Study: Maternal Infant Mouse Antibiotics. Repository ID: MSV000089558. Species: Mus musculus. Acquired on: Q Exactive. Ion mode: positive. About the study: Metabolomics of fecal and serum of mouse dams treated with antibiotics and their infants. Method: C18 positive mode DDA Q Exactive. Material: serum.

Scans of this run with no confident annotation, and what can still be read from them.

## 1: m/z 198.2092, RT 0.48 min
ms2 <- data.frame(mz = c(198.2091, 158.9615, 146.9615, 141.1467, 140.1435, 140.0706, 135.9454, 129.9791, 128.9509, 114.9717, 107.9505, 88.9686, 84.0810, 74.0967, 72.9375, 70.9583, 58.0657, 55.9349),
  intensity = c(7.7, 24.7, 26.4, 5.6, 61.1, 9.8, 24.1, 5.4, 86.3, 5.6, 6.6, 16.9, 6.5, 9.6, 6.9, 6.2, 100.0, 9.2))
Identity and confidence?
Low-mass fragments fit 140.1435 C9H18N+.

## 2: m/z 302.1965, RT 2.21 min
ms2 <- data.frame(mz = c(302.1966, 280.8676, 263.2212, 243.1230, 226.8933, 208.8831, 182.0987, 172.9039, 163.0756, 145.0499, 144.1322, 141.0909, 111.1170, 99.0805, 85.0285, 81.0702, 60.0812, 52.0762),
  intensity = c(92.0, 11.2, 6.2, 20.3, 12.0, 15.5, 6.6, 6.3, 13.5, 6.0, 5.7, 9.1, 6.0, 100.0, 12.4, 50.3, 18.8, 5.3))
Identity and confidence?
C15H28NO5+; most likely C15H27NO5 as [M+H]+. No structure assigned. Confidence 0.90.
Annotated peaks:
  302.1966: C15H28NO5+ (precursor)
  243.1230: C12H19O5+ (C3H9N lost)
  163.0756: C10H11O2+
  145.0499: C6H9O4+
  141.0909: C8H13O2+
  111.1170: C8H15+
  99.0805: C6H11O+
  85.0285: C4H5O2+
  81.0702: C6H9+
  60.0812: C3H10N+
Structure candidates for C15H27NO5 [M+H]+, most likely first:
  CC1CCCC(CC(=O)OC(CC(=O)[O-])C[N+](C)(C)C)O1 (in silico) (12%)
  CCC1CCC(CC(=O)OC(CC(=O)[O-])C[N+](C)(C)C)O1 (in silico) (3%)
  not listed (85%)

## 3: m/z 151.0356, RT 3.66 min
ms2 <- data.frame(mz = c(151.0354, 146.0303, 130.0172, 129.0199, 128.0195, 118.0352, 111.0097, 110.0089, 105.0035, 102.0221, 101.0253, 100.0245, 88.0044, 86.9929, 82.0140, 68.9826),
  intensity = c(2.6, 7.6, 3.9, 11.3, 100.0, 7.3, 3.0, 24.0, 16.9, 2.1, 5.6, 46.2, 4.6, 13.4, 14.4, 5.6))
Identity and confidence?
Reads as magnesium adduct ion (MgC5H7N2O2+). Confidence 0.79.

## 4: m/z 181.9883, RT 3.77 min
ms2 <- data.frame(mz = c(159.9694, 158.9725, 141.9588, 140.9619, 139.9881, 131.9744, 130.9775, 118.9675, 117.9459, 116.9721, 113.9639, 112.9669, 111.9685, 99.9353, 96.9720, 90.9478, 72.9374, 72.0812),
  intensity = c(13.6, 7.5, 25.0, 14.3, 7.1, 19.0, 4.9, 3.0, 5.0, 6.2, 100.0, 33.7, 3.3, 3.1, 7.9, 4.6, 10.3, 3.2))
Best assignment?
Reads as inorganic or metal-containing ion. Confidence 0.80.

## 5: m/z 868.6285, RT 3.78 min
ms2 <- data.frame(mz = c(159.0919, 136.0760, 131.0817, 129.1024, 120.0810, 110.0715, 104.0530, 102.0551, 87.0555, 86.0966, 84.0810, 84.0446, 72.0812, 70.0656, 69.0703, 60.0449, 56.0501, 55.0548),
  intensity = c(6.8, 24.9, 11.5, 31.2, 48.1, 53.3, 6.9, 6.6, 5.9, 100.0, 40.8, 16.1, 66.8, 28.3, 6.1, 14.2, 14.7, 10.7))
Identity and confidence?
Low-mass fragments fit 159.0919 C10H11N2+, 136.0760 C8H10NO+, 131.0817 C5H11N2O2+, 129.1024 C6H13N2O+, 120.0810 C8H10N+, 110.0715 C5H8N3+, 102.0551 C4H8NO2+, 87.0555 C3H7N2O+, 86.0966 C5H12N+, 84.0810 C5H10N+, 84.0446 C4H6NO+, 72.0812 C4H10N+, 70.0656 C4H8N+, 69.0703 C5H9+, 60.0449 C2H6NO+. Often a marker: 136.0760 (tyrosine immonium), 120.0810 (phenylalanine immonium), 110.0715 (histidine immonium); isomers are possible.

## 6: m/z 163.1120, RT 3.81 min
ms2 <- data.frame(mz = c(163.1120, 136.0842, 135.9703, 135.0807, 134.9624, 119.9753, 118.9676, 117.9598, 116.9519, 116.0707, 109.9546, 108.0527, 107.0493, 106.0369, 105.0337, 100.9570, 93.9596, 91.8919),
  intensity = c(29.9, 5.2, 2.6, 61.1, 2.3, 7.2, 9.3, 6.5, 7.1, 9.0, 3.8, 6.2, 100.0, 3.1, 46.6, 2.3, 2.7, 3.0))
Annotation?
Composition C11H15O+; not identified further. A better scan would help confirm this. Confidence 0.98.
Annotated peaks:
  163.1120: C11H15O+ (precursor)
  135.0807: C9H11O+ (C2H4 lost)
  107.0493: C7H7O+ (C4H8 lost)
  105.0337: C7H5O+ (C4H10 lost)

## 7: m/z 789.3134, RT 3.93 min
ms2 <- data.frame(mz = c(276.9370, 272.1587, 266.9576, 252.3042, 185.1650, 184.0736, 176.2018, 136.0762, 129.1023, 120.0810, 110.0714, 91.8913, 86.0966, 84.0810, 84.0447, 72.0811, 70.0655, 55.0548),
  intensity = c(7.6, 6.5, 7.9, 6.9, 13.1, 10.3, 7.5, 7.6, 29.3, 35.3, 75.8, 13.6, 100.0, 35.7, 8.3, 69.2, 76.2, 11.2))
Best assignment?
Low-mass fragments fit 136.0762 C8H10NO+, 129.1023 C6H13N2O+, 120.0810 C8H10N+, 110.0714 C5H8N3+, 86.0966 C5H12N+, 84.0810 C5H10N+, 84.0447 C4H6NO+, 72.0811 C4H10N+, 70.0655 C4H8N+, 55.0548 C4H7+. Often a marker: 120.0810 (phenylalanine immonium), 110.0714 (histidine immonium), 84.0810 (lysine or pipecolate immonium); isomers are possible.

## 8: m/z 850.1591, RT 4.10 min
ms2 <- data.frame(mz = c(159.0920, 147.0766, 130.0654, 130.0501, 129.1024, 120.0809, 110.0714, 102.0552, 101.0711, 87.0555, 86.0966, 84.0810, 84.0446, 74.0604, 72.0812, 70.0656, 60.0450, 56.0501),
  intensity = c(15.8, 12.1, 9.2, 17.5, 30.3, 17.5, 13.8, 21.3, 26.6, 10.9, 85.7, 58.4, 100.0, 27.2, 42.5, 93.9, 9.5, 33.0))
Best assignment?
Low-mass fragments fit 159.0920 C10H11N2+, 147.0766 C5H11N2O3+, 130.0654 C9H8N+, 130.0501 C5H8NO3+, 129.1024 C6H13N2O+, 120.0809 C8H10N+, 110.0714 C5H8N3+, 102.0552 C4H8NO2+, 101.0711 C4H9N2O+, 87.0555 C3H7N2O+, 86.0966 C5H12N+, 84.0810 C5H10N+, 84.0446 C4H6NO+, 74.0604 C3H8NO+, 72.0812 C4H10N+, 70.0656 C4H8N+. Often a marker: 159.0920 (tryptophan immonium), 120.0809 (phenylalanine immonium), 86.0966 (leucine or isoleucine immonium); isomers are possible.

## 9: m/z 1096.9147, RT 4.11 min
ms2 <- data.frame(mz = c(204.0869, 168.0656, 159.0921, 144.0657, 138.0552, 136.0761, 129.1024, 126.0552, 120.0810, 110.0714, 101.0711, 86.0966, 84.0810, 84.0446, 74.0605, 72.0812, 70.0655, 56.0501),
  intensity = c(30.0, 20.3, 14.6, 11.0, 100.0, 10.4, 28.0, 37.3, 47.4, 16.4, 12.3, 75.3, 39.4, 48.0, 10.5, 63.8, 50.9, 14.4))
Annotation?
Low-mass fragments fit 168.0656 C8H10NO3+, 159.0921 C10H11N2+, 144.0657 C6H10NO3+, 138.0552 C7H8NO2+, 136.0761 C8H10NO+, 129.1024 C6H13N2O+, 126.0552 C6H8NO2+, 120.0810 C8H10N+, 110.0714 C5H8N3+, 101.0711 C4H9N2O+, 86.0966 C5H12N+, 84.0810 C5H10N+, 84.0446 C4H6NO+, 74.0605 C3H8NO+, 72.0812 C4H10N+, 70.0655 C4H8N+. Often a marker: 120.0810 (phenylalanine immonium), 110.0714 (histidine immonium), 86.0966 (leucine or isoleucine immonium); isomers are possible.

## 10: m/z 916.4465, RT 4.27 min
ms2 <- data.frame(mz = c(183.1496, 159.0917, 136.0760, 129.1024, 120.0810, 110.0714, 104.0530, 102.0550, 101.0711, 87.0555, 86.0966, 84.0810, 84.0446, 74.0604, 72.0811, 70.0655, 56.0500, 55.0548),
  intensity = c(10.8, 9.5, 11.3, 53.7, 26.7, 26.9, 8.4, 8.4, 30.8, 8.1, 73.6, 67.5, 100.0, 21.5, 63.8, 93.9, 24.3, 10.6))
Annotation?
Low-mass fragments fit 159.0917 C10H11N2+, 136.0760 C8H10NO+, 129.1024 C6H13N2O+, 120.0810 C8H10N+, 110.0714 C5H8N3+, 102.0550 C4H8NO2+, 101.0711 C4H9N2O+, 87.0555 C3H7N2O+, 86.0966 C5H12N+, 84.0810 C5H10N+, 84.0446 C4H6NO+, 74.0604 C3H8NO+, 72.0811 C4H10N+, 70.0655 C4H8N+, 56.0500 C3H6N+, 55.0548 C4H7+. Often a marker: 120.0810 (phenylalanine immonium), 110.0714 (histidine immonium), 86.0966 (leucine or isoleucine immonium); isomers are possible.

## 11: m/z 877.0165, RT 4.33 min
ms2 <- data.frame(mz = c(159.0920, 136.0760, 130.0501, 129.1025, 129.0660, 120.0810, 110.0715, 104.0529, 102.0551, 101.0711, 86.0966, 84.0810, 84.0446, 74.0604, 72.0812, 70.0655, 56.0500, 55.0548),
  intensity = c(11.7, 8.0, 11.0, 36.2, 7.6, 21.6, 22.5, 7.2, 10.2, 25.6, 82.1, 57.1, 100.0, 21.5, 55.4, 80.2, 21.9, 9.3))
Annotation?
Low-mass fragments fit 159.0920 C10H11N2+, 136.0760 C8H10NO+, 130.0501 C5H8NO3+, 129.1025 C6H13N2O+, 129.0660 C5H9N2O2+, 120.0810 C8H10N+, 110.0715 C5H8N3+, 102.0551 C4H8NO2+, 101.0711 C4H9N2O+, 86.0966 C5H12N+, 84.0810 C5H10N+, 84.0446 C4H6NO+, 74.0604 C3H8NO+, 72.0812 C4H10N+, 70.0655 C4H8N+, 56.0500 C3H6N+, 55.0548 C4H7+. Often a marker: 120.0810 (phenylalanine immonium), 110.0715 (histidine immonium), 86.0966 (leucine or isoleucine immonium); isomers are possible.

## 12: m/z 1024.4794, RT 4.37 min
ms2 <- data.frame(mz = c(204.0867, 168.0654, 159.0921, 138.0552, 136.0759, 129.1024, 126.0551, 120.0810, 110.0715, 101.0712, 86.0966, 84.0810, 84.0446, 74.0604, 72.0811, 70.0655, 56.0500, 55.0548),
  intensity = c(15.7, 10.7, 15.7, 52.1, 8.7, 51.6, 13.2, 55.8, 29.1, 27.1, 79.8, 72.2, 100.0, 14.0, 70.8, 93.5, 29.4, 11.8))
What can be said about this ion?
Low-mass fragments fit 168.0654 C8H10NO3+, 159.0921 C10H11N2+, 138.0552 C7H8NO2+, 136.0759 C8H10NO+, 129.1024 C6H13N2O+, 126.0551 C6H8NO2+, 120.0810 C8H10N+, 110.0715 C5H8N3+, 101.0712 C4H9N2O+, 86.0966 C5H12N+, 84.0810 C5H10N+, 84.0446 C4H6NO+, 74.0604 C3H8NO+, 72.0811 C4H10N+, 70.0655 C4H8N+, 56.0500 C3H6N+, 55.0548 C4H7+. Often a marker: 159.0921 (tryptophan immonium), 120.0810 (phenylalanine immonium), 110.0715 (histidine immonium); isomers are possible.

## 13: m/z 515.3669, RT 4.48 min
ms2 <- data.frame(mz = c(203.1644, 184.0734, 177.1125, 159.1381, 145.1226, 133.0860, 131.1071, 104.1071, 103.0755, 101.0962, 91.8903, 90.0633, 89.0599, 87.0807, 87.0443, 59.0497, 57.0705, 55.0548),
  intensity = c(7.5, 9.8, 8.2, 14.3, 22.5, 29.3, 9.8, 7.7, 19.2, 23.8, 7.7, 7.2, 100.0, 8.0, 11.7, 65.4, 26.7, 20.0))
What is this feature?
Low-mass fragments fit 159.1381 C9H19O2+, 145.1226 C8H17O2+, 133.0860 C6H13O3+, 131.1071 C7H15O2+, 104.1071 C5H14NO+, 103.0755 C5H11O2+, 101.0962 C6H13O+, 89.0599 C4H9O2+, 87.0807 C5H11O+, 87.0443 C4H7O2+. Often a marker: 133.0860 (polyethylene glycol unit), 89.0599 (polyethylene glycol unit); isomers are possible.

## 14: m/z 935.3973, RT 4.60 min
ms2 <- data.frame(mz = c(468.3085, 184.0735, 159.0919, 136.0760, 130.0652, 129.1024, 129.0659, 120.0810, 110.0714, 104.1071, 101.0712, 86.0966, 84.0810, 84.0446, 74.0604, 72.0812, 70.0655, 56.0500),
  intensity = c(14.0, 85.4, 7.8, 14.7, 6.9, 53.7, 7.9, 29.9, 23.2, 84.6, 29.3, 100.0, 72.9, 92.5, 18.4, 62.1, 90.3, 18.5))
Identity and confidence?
Low-mass fragments fit 159.0919 C10H11N2+, 136.0760 C8H10NO+, 130.0652 C9H8N+, 129.1024 C6H13N2O+, 129.0659 C5H9N2O2+, 120.0810 C8H10N+, 110.0714 C5H8N3+, 104.1071 C5H14NO+, 101.0712 C4H9N2O+, 86.0966 C5H12N+, 84.0810 C5H10N+, 84.0446 C4H6NO+, 74.0604 C3H8NO+, 72.0812 C4H10N+, 70.0655 C4H8N+. Often a marker: 120.0810 (phenylalanine immonium), 110.0714 (histidine immonium), 104.1071 (choline); isomers are possible.

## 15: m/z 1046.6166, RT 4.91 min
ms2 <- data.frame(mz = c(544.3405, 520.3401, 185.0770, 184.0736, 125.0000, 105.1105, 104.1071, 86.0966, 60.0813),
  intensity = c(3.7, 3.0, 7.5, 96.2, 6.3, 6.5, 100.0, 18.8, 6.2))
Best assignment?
Low-mass fragments fit 104.1071 C5H14NO+, 86.0966 C5H12N+, 60.0813 C3H10N+. Often a marker: 104.1071 (choline); isomers are possible.

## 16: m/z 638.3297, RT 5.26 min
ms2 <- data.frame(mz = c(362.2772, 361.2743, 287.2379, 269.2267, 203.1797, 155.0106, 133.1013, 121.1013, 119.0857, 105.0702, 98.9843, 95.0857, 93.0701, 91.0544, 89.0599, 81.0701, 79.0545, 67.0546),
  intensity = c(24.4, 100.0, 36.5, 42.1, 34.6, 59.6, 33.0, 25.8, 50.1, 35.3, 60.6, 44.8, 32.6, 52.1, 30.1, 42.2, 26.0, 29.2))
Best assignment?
Tentatively the lipid LPI 20:4 (C29H49O12P, [M+NH4]+). Confidence 0.57.
Annotated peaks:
  361.2743: C23H37O3+
  287.2379: C20H31O+
  269.2267: C20H29+
  203.1797: C15H23+
  155.0106: C3H8O5P+
  133.1013: C10H13+
  121.1013: C9H13+
  119.0857: C9H11+
  105.0702: C8H9+
  98.9843: H4O4P+
  95.0857: C7H11+
  93.0701: C7H9+
  91.0544: C7H7+
  89.0599: C4H9O2+
  81.0701: C6H9+
  79.0545: C6H7+
  67.0546: C5H7+

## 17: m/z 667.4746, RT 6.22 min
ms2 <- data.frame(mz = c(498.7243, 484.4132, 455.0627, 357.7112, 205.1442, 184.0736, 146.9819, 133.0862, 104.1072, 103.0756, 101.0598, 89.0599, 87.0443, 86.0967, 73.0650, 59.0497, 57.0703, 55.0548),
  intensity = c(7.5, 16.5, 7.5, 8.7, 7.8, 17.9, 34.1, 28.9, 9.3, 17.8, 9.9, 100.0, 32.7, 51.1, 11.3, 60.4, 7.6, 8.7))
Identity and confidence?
Ion formula probably C34H69NO9P+. The selected precursor is its M+1 isotope peak. Confidence 0.70.

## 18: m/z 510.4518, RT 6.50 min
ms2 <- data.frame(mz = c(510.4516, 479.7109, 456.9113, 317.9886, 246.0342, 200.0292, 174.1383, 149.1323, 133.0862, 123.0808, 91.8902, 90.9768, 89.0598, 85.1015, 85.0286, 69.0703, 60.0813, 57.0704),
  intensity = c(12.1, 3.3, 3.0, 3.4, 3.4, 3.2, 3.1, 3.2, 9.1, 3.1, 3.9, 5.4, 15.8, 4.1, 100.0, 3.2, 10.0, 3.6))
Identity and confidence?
Composition C31H60NO4+; not identified further. Confidence 0.99.
Annotated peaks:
  510.4516: C31H60NO4+ (precursor)
  85.1015: C6H13+
  85.0286: C4H5O2+
  60.0813: C3H10N+

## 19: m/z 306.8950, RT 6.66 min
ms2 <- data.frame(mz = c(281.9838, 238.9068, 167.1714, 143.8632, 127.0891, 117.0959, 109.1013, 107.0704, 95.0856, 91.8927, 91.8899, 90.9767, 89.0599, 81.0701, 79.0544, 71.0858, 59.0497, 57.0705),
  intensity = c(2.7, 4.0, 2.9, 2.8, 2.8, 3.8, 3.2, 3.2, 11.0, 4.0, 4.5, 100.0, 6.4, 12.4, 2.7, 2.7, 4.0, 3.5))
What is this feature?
Low-mass fragments fit 95.0856 C7H11+, 89.0599 C4H9O2+, 81.0701 C6H9+.

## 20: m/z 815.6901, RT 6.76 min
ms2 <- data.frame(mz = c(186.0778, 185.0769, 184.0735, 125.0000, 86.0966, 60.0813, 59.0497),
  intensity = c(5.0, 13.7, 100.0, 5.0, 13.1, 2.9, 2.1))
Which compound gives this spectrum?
Probably SM 42:2;O2, C47H93N2O6P, as [M+H]+. The selected precursor is its M+2 isotope peak. Confidence 0.89.

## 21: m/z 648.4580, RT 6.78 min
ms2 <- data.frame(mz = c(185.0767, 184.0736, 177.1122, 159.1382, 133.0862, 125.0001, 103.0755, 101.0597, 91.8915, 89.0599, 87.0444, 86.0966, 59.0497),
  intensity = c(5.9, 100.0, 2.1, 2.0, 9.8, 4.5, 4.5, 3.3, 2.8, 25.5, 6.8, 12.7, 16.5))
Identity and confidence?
Ion formula probably C32H68NNaO8P+. This ion alone may not settle the call. Confidence 0.65.
Annotated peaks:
  103.0755: C5H11O2+
  87.0444: C4H7O2+
  86.0966: C5H12N+
  59.0497: C3H7O+

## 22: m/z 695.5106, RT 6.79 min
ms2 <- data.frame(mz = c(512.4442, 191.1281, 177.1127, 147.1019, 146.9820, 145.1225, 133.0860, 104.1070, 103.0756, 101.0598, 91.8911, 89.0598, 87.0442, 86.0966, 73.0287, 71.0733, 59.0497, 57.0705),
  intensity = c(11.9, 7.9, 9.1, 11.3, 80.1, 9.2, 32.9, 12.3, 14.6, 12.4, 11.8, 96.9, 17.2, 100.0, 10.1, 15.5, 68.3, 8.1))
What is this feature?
Probably SM 32:2;O2, C37H73N2O6P, as [M+Na]+. This ion alone may not settle the call. Confidence 0.87.
Annotated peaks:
  512.4442: C32H59NNaO2+
  147.1019: C7H15O3+
  146.9820: C2H5NaO4P+
  145.1225: C8H17O2+
  104.1070: C5H14NO+
  103.0756: C5H11O2+
  101.0598: C5H9O2+
  87.0442: C4H7O2+
  86.0966: C5H12N+
  73.0287: C3H5O2+
  59.0497: C3H7O+
  57.0705: C4H9+

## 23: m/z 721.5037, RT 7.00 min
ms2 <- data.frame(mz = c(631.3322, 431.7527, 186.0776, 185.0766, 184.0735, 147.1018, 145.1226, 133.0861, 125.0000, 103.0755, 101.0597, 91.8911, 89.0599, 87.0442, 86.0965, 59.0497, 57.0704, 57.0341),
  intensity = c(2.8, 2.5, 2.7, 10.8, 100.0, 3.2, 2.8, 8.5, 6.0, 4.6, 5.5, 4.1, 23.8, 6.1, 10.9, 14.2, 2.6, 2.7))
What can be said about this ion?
Low-mass fragments fit 133.0861 C6H13O3+, 101.0597 C5H9O2+, 89.0599 C4H9O2+, 87.0442 C4H7O2+, 86.0965 C5H12N+, 59.0497 C3H7O+. Often a marker: 89.0599 (polyethylene glycol unit); isomers are possible.

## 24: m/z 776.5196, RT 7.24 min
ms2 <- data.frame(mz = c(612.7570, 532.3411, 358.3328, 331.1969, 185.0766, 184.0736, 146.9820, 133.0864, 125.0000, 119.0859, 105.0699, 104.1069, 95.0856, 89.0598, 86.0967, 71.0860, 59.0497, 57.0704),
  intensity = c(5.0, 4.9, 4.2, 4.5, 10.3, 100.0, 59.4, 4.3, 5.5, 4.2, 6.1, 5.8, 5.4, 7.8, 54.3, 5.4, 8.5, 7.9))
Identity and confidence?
Low-mass fragments fit 105.0699 C8H9+, 104.1069 C5H14NO+, 95.0856 C7H11+, 89.0598 C4H9O2+, 86.0967 C5H12N+, 71.0860 C5H11+, 59.0497 C3H7O+, 57.0704 C4H9+.

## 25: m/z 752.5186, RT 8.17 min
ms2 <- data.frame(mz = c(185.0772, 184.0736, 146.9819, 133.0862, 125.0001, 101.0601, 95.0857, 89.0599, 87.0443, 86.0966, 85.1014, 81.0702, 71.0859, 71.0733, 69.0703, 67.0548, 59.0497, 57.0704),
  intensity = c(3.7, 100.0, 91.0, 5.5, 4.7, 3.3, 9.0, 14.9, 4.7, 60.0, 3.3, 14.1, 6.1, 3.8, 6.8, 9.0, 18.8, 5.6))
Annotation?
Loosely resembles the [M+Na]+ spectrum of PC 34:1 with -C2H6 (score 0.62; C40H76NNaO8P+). Low-mass fragments fit 133.0862 C6H13O3+, 95.0857 C7H11+, 89.0599 C4H9O2+, 86.0966 C5H12N+, 81.0702 C6H9+, 71.0859 C5H11+, 69.0703 C5H9+, 67.0548 C5H7+, 59.0497 C3H7O+, 57.0704 C4H9+.
